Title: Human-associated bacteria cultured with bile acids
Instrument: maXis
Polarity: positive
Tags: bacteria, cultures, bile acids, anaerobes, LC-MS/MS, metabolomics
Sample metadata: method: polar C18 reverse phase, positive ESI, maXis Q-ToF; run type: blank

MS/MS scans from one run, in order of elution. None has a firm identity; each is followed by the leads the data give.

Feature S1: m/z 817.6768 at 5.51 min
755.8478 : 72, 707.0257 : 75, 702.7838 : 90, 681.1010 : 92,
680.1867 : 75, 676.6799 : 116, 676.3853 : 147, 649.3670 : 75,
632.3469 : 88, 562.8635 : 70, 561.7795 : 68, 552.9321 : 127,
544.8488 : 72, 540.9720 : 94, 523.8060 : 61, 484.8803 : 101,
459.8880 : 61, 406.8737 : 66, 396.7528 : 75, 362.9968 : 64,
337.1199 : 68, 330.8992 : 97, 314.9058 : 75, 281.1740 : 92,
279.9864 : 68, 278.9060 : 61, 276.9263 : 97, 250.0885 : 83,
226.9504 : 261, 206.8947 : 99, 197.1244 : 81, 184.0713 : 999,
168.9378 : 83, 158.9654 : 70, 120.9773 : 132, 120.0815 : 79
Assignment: Best ion formula, uncertain: C46H94N2O7P+.

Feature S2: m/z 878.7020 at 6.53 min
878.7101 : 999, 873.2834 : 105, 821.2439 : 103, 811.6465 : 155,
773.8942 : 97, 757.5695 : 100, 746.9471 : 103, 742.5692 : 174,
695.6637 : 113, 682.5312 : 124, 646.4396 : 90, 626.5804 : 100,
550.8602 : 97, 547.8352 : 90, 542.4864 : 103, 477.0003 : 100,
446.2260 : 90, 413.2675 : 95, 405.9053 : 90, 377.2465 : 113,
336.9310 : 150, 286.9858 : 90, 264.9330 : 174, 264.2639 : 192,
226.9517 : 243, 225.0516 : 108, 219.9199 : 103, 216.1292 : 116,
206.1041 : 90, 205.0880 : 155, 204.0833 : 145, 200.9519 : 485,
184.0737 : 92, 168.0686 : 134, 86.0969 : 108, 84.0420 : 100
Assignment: Best ion formula, uncertain: C50H97NNaO9+. This ion alone may not settle the call.

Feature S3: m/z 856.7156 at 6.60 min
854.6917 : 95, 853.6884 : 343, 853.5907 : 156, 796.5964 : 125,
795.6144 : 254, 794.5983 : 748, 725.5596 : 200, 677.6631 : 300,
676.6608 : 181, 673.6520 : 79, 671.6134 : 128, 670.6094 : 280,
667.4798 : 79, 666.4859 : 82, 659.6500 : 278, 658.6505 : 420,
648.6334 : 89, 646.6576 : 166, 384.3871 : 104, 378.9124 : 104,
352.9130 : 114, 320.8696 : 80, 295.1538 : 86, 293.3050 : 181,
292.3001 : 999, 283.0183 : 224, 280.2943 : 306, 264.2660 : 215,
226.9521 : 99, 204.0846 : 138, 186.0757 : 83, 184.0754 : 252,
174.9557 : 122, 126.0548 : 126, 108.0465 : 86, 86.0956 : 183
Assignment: Tentatively the lipid PC O-42:2 (C50H98NO7P, [M+H]+).

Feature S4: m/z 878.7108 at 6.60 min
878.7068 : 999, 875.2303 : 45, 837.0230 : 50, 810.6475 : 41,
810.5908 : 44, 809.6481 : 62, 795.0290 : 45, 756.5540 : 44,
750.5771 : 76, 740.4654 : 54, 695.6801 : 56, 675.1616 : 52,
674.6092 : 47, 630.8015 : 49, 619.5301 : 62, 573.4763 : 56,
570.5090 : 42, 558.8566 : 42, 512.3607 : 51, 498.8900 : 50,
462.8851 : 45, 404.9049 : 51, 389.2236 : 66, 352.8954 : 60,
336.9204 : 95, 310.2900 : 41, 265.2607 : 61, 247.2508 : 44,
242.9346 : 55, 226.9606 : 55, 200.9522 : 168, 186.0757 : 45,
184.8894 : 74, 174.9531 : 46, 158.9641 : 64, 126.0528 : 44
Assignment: Best ion formula, uncertain: C51H97N3O6P+. This ion alone may not settle the call.
